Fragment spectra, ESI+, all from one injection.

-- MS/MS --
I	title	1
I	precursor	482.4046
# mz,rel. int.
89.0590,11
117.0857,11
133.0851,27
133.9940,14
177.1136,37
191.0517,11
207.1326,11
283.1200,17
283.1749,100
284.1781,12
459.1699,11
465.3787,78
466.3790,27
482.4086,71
The ion is C25H56NO7+. Likely class: Organooxygen compounds. A better scan would help confirm this. tR 414 s.
Annotated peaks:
- m/z 482.4086 C25H56NO7+ (precursor)
- m/z 465.3787 C25H53O7+ (loss of NH3)
- m/z 283.1749 C12H27O7+

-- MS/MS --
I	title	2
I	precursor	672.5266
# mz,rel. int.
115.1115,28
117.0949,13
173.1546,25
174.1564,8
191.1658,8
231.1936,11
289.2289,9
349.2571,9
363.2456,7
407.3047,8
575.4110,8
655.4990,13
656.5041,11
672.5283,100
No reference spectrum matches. Formula: undetermined. Mass differences fit NH3 to 655.4990. tR 413 s.

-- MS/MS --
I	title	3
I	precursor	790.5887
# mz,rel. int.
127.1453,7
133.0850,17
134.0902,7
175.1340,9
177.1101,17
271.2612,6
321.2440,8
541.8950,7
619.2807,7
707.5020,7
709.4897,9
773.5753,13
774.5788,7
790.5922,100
Tentative composition C39H84NO14+. Another ion of the same compound would help confirm this. tR 413 s.
Annotated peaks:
- m/z 790.5922 C39H84NO14+ (precursor)
- m/z 321.2440 C20H33O3+
- m/z 271.2612 C17H35O2+
- m/z 177.1101 C8H17O4+
- m/z 175.1340 C9H19O3+
- m/z 133.0850 C6H13O3+

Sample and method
Sample origin: Homo sapiens
Mass spectrometer: maXis
This injection: clinical group: healthy; time: Week 8; method: reverse phase C18, positive ESI, Maxis Impact II; material: skin swab, upper back
Title: Lululemon clothes study
Tags: clothes, beauty
